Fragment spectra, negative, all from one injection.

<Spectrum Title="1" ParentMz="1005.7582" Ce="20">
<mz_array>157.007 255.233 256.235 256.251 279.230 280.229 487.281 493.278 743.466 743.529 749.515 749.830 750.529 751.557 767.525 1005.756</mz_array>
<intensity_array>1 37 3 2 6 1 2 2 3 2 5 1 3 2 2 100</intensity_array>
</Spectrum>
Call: Tentative composition C59H105O12-. Observed at 6.5 min.
Ranked candidates for C59H106O12 [M-H]-: CCCCCC=CCC=CCCCCCCCC(=O)OCC(COC1OC(C(=O)O)C(O)C(O)C1OC(=O)CCCCCCCCCCCCCCC)OC(=O)CCCCCCCCCCCCCCC: 0.30 | CCCCCC=CCC=CCCCCCCCC(=O)OC1C(OCC(COC(=O)CCCCCCCCCCCCCCC)OC(=O)CCCCCCCCCCCCCCC)OC(C(=O)O)C(O)C1O: 0.14 | something else: 0.56
Peaks: m/z 1005.756 precursor | m/z 767.525 C43H75O11- | m/z 751.557 C40H79O12- | m/z 749.515 C43H73O10- | m/z 743.529 C41H75O11- | m/z 279.230 C18H31O2- | m/z 255.233 C16H31O2-

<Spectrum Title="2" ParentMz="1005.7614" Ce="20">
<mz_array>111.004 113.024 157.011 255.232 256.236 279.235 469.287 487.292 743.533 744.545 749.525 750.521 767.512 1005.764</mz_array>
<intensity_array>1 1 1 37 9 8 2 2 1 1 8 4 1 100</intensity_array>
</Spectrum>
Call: Tentative composition C59H105O12-. Observed at 6.4 min.
Peaks: m/z 1005.764 precursor | m/z 749.525 C43H73O10- | m/z 487.292 C25H43O9- | m/z 469.287 C36H37- | m/z 279.235 C18H31O2- | m/z 255.232 C16H31O2-

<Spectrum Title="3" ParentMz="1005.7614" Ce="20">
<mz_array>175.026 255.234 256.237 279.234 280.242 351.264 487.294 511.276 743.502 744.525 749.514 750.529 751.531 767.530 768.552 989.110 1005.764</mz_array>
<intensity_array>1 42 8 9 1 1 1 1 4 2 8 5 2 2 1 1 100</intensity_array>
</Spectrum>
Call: Tentative composition C59H105O12-. Observed at 6.4 min.
Ranked candidates for C59H106O12 [M-H]-: CCCCCC=CCC=CCCCCCCCC(=O)OCC(COC1OC(C(=O)O)C(O)C(O)C1OC(=O)CCCCCCCCCCCCCCC)OC(=O)CCCCCCCCCCCCCCC: 0.30 | CCCCCC=CCC=CCCCCCCCC(=O)OC1C(OCC(COC(=O)CCCCCCCCCCCCCCC)OC(=O)CCCCCCCCCCCCCCC)OC(C(=O)O)C(O)C1O: 0.14 | something else: 0.56
Peaks: m/z 1005.764 precursor | m/z 767.530 C43H75O11- | m/z 749.514 C43H73O10- | m/z 743.502 C40H71O12- | m/z 279.234 C18H31O2- | m/z 255.234 C16H31O2-

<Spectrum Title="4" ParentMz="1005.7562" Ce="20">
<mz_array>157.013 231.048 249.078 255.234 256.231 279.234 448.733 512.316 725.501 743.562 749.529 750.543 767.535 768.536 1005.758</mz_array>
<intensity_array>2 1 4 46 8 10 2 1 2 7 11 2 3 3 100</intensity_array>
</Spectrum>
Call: Tentative composition C59H105O12-. Observed at 6.5 min.
Ranked candidates for C59H106O12 [M-H]-: CCCCCC=CCC=CCCCCCCCC(=O)OCC(COC1OC(C(=O)O)C(O)C(O)C1OC(=O)CCCCCCCCCCCCCCC)OC(=O)CCCCCCCCCCCCCCC: 0.30 | CCCCCC=CCC=CCCCCCCCC(=O)OC1C(OCC(COC(=O)CCCCCCCCCCCCCCC)OC(=O)CCCCCCCCCCCCCCC)OC(C(=O)O)C(O)C1O: 0.14 | something else: 0.56
Peaks: m/z 1005.758 precursor | m/z 767.535 C43H75O11- | m/z 749.529 C43H73O10- | m/z 743.562 C42H79O10- | m/z 279.234 C18H31O2- | m/z 255.234 C16H31O2- | m/z 249.078 C13H13O5-

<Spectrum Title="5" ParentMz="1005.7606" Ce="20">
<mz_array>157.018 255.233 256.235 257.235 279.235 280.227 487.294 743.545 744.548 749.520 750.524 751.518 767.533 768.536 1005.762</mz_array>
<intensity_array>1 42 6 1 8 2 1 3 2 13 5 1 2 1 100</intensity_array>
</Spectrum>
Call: Tentative composition C59H105O12-. Observed at 6.4 min.
Peaks: m/z 1005.762 precursor | m/z 767.533 C43H75O11- | m/z 749.520 C43H73O10- | m/z 743.545 C45H75O8- | m/z 279.235 C18H31O2- | m/z 255.233 C16H31O2-

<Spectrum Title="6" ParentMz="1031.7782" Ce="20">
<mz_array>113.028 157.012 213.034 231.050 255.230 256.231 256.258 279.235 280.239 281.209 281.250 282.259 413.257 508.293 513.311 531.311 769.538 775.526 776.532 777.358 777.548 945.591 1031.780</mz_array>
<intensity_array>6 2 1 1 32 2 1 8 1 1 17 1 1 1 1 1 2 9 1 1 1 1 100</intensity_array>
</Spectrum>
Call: Tentative composition C61H107O12-. Observed at 6.5 min.
Ranked candidates for C61H108O12 [M-H]-: CCCCCC=CCC=CCCCCCCCC(=O)OCC(COC1OC(C(=O)O)C(O)C(O)C1OC(=O)CCCCCCCCCCCCCCC)OC(=O)CCCCCCCC=CCCCCCCCC: 0.23 | CCCCCC=CCC=CCCCCCCCC(=O)OCC(COC1OC(C(=O)O)C(O)C(O)C1OC(=O)CCCCCCCC=CCCCCCCCC)OC(=O)CCCCCCCCCCCCCCC: 0.17 | CCC=CCC=CCC=CCCCCCCCCCC(=O)OCC(COC1OC(C(=O)O)C(O)C(O)C1OC(=O)CCCCCCCCCCCCCCC)OC(=O)CCCCCCCCCCCCCCC: 0.05 | something else: 0.55
Peaks: m/z 1031.780 precursor | m/z 777.548 C45H77O10- | m/z 769.538 C43H77O11- | m/z 281.250 C18H33O2- | m/z 279.235 C18H31O2- | m/z 255.230 C16H31O2-

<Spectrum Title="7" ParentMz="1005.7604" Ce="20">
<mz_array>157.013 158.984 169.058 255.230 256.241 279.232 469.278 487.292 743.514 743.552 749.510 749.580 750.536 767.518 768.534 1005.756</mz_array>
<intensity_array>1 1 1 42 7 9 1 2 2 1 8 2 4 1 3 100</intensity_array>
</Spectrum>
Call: Tentative composition C59H105O12-. Observed at 6.5 min.

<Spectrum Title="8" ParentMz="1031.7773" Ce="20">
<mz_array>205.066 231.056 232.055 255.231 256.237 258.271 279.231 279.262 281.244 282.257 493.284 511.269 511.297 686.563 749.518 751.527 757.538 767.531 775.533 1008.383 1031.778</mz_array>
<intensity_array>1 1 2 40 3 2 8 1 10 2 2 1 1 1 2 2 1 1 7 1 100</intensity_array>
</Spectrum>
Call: Tentative composition C61H107O12-. Observed at 6.5 min.
Ranked candidates for C61H108O12 [M-H]-: CCCCCC=CCC=CCCCCCCCC(=O)OCC(COC1OC(C(=O)O)C(O)C(O)C1OC(=O)CCCCCCCCCCCCCCC)OC(=O)CCCCCCCC=CCCCCCCCC: 0.08 | CCCCCC=CCC=CCCCCCCCC(=O)OC1C(OCC(COC(=O)CCCCCCCC=CCCCCCCCC)OC(=O)CCCCCCCCCCCCCCC)OC(C(=O)O)C(O)C1O: 0.05 | CCC=CCC=CCC=CCCCCCCCCCC(=O)OC1C(OCC(COC(=O)CCCCCCCCCCCCCCC)OC(=O)CCCCCCCCCCCCCCC)OC(C(=O)O)C(O)C1O: 0.04 | something else: 0.83
Peaks: m/z 1031.778 precursor | m/z 775.533 C45H75O10- | m/z 749.518 C43H73O10- | m/z 279.231 C18H31O2- | m/z 255.231 C16H31O2-

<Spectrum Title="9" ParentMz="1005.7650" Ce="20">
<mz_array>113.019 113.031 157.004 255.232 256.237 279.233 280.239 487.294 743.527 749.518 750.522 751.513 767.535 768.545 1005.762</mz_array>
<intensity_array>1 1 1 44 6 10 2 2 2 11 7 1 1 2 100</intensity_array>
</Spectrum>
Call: Tentative composition C59H105O12-. Observed at 6.4 min.
Ranked candidates for C59H106O12 [M-H]-: CCCCCC=CCC=CCCCCCCCC(=O)OCC(COC1OC(C(=O)O)C(O)C(O)C1OC(=O)CCCCCCCCCCCCCCC)OC(=O)CCCCCCCCCCCCCCC: 0.30 | CCCCCC=CCC=CCCCCCCCC(=O)OC1C(OCC(COC(=O)CCCCCCCCCCCCCCC)OC(=O)CCCCCCCCCCCCCCC)OC(C(=O)O)C(O)C1O: 0.14 | something else: 0.56
Peaks: m/z 1005.762 precursor | m/z 749.518 C43H73O10- | m/z 743.527 C41H75O11- | m/z 279.233 C18H31O2- | m/z 255.232 C16H31O2-

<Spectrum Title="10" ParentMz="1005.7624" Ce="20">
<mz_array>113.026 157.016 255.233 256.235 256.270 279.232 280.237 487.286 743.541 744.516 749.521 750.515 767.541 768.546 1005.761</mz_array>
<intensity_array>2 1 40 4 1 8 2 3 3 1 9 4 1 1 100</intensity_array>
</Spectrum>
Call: Tentative composition C59H105O12-. Observed at 6.4 min.
Peaks: m/z 1005.761 precursor | m/z 749.521 C43H73O10- | m/z 743.541 C45H75O8- | m/z 279.232 C18H31O2- | m/z 255.233 C16H31O2-

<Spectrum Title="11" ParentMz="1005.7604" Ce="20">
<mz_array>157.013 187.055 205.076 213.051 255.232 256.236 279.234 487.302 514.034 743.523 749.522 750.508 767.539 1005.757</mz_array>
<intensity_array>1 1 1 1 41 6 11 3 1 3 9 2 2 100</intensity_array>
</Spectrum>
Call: Tentative composition C59H105O12-. Observed at 6.5 min.
Peaks: m/z 1005.757 precursor | m/z 767.539 C43H75O11- | m/z 749.522 C43H73O10- | m/z 743.523 C41H75O11- | m/z 279.234 C18H31O2- | m/z 255.232 C16H31O2-

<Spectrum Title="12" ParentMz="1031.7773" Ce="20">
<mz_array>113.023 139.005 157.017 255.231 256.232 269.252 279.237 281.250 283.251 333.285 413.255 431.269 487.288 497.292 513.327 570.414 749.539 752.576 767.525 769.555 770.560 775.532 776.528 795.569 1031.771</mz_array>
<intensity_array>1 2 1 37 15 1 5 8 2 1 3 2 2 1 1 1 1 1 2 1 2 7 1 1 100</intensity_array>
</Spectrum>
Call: Tentative composition C61H107O12-. Observed at 6.5 min.
Ranked candidates for C61H108O12 [M-H]-: CCCCCC=CCC=CCCCCCCCC(=O)OCC(COC1OC(C(=O)O)C(O)C(O)C1OC(=O)CCCCCCCCCCCCCCC)OC(=O)CCCCCCCC=CCCCCCCCC: 0.23 | CCCCCC=CCC=CCCCCCCCC(=O)OCC(COC1OC(C(=O)O)C(O)C(O)C1OC(=O)CCCCCCCC=CCCCCCCCC)OC(=O)CCCCCCCCCCCCCCC: 0.17 | CCC=CCC=CCC=CCCCCCCCCCC(=O)OCC(COC1OC(C(=O)O)C(O)C(O)C1OC(=O)CCCCCCCCCCCCCCC)OC(=O)CCCCCCCCCCCCCCC: 0.05 | something else: 0.55
Peaks: m/z 1031.771 precursor | m/z 775.532 C45H75O10- | m/z 767.525 C43H75O11- | m/z 413.255 C22H37O7- | m/z 281.250 C18H33O2- | m/z 255.231 C16H31O2-

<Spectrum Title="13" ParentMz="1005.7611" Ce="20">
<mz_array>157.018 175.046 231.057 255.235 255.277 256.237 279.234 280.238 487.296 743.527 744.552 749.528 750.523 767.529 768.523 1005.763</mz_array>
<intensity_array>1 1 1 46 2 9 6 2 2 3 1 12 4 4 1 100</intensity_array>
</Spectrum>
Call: Tentative composition C59H105O12-. Observed at 6.4 min.
Ranked candidates for C59H106O12 [M-H]-: CCCCCC=CCC=CCCCCCCCC(=O)OCC(COC1OC(C(=O)O)C(O)C(O)C1OC(=O)CCCCCCCCCCCCCCC)OC(=O)CCCCCCCCCCCCCCC: 0.30 | CCCCCC=CCC=CCCCCCCCC(=O)OC1C(OCC(COC(=O)CCCCCCCCCCCCCCC)OC(=O)CCCCCCCCCCCCCCC)OC(C(=O)O)C(O)C1O: 0.14 | something else: 0.56
Peaks: m/z 1005.763 precursor | m/z 767.529 C43H75O11- | m/z 749.528 C43H73O10- | m/z 743.527 C41H75O11- | m/z 279.234 C18H31O2- | m/z 255.235 C16H31O2-

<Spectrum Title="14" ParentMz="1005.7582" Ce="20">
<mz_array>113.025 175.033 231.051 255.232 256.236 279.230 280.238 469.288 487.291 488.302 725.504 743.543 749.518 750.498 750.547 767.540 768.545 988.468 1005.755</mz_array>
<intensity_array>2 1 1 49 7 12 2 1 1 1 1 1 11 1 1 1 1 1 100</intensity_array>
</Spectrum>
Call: Tentative composition C59H105O12-. Observed at 6.5 min.
Peaks: m/z 1005.755 precursor | m/z 749.518 C43H73O10- | m/z 279.230 C18H31O2- | m/z 255.232 C16H31O2-

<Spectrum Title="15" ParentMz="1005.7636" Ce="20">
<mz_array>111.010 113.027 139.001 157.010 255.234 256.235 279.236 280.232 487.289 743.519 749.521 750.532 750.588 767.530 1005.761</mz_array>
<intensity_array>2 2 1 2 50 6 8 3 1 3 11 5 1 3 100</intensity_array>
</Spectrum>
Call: Tentative composition C59H105O12-. Observed at 6.4 min.
Peaks: m/z 1005.761 precursor | m/z 767.530 C43H75O11- | m/z 749.521 C43H73O10- | m/z 279.236 C18H31O2- | m/z 255.234 C16H31O2-

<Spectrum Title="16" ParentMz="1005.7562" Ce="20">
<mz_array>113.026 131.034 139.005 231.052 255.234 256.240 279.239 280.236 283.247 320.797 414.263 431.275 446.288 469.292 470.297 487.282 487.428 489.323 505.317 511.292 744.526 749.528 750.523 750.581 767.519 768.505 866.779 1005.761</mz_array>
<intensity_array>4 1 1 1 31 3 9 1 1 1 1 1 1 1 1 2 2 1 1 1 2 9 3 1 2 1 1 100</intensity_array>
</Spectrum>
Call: Tentative composition C59H105O12-. Observed at 6.5 min.
Ranked candidates for C59H106O12 [M-H]-: CCCCCC=CCC=CCCCCCCCC(=O)OCC(COC1OC(C(=O)O)C(O)C(O)C1OC(=O)CCCCCCCCCCCCCCC)OC(=O)CCCCCCCCCCCCCCC: 0.30 | CCCCCC=CCC=CCCCCCCCC(=O)OC1C(OCC(COC(=O)CCCCCCCCCCCCCCC)OC(=O)CCCCCCCCCCCCCCC)OC(C(=O)O)C(O)C1O: 0.14 | something else: 0.56
Peaks: m/z 1005.761 precursor | m/z 749.528 C43H73O10- | m/z 487.428 C36H55- | m/z 487.282 C32H39O4- | m/z 255.234 C16H31O2-

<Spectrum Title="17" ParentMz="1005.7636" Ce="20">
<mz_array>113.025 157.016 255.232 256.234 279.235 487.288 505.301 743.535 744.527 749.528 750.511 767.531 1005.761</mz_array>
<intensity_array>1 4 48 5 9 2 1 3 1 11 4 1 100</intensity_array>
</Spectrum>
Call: Tentative composition C59H105O12-. Observed at 6.4 min.
Peaks: m/z 1005.761 precursor | m/z 749.528 C43H73O10- | m/z 743.535 C41H75O11- | m/z 279.235 C18H31O2- | m/z 255.232 C16H31O2- | m/z 157.016 C6H5O5-

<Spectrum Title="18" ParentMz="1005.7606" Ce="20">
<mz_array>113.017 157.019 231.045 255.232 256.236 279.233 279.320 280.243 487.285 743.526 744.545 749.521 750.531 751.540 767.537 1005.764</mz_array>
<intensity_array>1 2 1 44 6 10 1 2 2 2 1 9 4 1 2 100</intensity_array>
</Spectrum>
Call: Tentative composition C59H105O12-. Observed at 6.4 min.
Peaks: m/z 1005.764 precursor | m/z 767.537 C43H75O11- | m/z 749.521 C43H73O10- | m/z 487.285 C32H39O4- | m/z 279.233 C18H31O2- | m/z 255.232 C16H31O2-

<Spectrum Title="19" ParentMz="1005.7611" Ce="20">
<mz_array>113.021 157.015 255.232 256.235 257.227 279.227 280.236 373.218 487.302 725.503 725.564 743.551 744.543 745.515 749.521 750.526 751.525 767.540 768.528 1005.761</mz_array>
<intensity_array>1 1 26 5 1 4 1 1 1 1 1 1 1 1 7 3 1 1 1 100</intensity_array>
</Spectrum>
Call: Tentative composition C59H105O12-. Observed at 6.5 min.
Peaks: m/z 1005.761 precursor | m/z 749.521 C43H73O10- | m/z 743.551 C45H75O8- | m/z 255.232 C16H31O2-

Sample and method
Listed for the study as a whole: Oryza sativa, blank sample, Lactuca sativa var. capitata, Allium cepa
MS platform: Waters Xevo G2 Q-Tof
Run details: organism: Zingiber officinale; tissue: rhizome
Project: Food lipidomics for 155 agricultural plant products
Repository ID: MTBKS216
